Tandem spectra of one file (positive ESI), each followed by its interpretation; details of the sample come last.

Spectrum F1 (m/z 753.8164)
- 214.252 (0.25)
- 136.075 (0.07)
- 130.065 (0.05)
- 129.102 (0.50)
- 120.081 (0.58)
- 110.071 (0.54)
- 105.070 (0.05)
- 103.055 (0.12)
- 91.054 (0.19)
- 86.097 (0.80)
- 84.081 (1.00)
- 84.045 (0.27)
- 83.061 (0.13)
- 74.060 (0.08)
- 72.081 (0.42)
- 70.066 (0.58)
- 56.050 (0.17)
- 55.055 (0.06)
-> Small ions: 130.065 C9H8N+, 120.081 C8H10N+, 110.071 C5H8N3+, 103.055 C8H7+, 91.054 C7H7+, 86.097 C5H12N+, 84.081 C5H10N+, 84.045 C4H6NO+, 83.061 C4H7N2+, 74.060 C3H8NO+, 72.081 C4H10N+, 70.066 C4H8N+, 56.050 C3H6N+, 55.055 C4H7+. Observed at 6.0 min.

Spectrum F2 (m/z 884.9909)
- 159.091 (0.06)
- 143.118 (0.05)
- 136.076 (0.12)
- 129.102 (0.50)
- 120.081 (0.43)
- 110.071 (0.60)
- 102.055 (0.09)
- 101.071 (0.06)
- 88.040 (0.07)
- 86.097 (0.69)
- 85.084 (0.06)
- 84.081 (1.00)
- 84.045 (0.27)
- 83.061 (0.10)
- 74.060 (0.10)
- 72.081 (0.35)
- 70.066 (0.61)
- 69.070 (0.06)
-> Small ions: 159.091 C10H11N2+, 143.118 C7H15N2O+, 136.076 C8H10NO+, 129.102 C6H13N2O+, 120.081 C8H10N+, 110.071 C5H8N3+, 102.055 C4H8NO2+, 101.071 C4H9N2O+, 88.040 C3H6NO2+, 86.097 C5H12N+, 84.081 C5H10N+, 84.045 C4H6NO+, 83.061 C4H7N2+, 74.060 C3H8NO+, 72.081 C4H10N+, 70.066 C4H8N+, 69.070 C5H9+. Observed at 6.1 min.

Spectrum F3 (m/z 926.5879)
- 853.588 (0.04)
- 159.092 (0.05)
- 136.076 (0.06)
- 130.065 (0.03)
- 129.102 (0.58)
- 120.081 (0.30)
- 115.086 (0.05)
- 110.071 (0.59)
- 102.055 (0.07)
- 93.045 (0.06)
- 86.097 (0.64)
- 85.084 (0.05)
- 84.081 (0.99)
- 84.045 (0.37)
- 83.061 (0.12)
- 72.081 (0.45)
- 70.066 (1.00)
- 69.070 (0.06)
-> Small ions: 129.102 C6H13N2O+, 120.081 C8H10N+, 110.071 C5H8N3+, 102.055 C4H8NO2+, 93.045 C5H5N2+, 86.097 C5H12N+, 84.081 C5H10N+, 84.045 C4H6NO+, 83.061 C4H7N2+, 72.081 C4H10N+, 70.066 C4H8N+, 69.070 C5H9+. Observed at 6.2 min.

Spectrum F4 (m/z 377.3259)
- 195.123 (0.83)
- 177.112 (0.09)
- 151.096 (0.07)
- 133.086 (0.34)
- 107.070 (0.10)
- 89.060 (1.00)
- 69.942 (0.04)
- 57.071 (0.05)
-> Tentatively 2-[2-[2-(2-tridecoxyethoxy)ethoxy]ethoxy]ethanol, CCCCCCCCCCCCCOCCOCCOCCOCCO or a related isomer (C21H44O5, [M+H]+). Class: Organooxygen compounds. Estimated probability 0.52. Observed at 6.5 min.
Possible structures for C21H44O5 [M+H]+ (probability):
2-[2-[2-(2-tridecoxyethoxy)ethoxy]ethoxy]ethanol, CCCCCCCCCCCCCOCCOCCOCCOCCO, p=34%
not listed, p=66%
Assigned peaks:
m/z 195.123 C8H19O5+
m/z 151.096 C6H15O4+
m/z 107.070 C4H11O3+
m/z 57.071 C4H9+

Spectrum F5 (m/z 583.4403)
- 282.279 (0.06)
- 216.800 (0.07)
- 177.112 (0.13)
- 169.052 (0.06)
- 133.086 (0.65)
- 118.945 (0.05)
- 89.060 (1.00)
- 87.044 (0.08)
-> [M+H]+ of C30H62O10; probably Polidocanol, CCCCCCCCCCCCOCCOCCOCCOCCOCCOCCOCCOCCOCCO or a near isomer. Class: Organooxygen compounds. Estimated probability 0.85. Observed at 7.0 min.
Possible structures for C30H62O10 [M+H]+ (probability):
Polidocanol, CCCCCCCCCCCCOCCOCCOCCOCCOCCOCCOCCOCCOCCO, p=46%
not listed, p=54%
Assigned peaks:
m/z 89.060 C4H9O2+
m/z 87.044 C4H7O2+

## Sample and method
Source: Mus musculus infected with Trypanosoma cruzi
Mass spectrometer: q-exactive plus
Treatment: Trypanosoma cruzi infection
Material: left ventricle, outer wall
Health: chronic Chagas disease
Project: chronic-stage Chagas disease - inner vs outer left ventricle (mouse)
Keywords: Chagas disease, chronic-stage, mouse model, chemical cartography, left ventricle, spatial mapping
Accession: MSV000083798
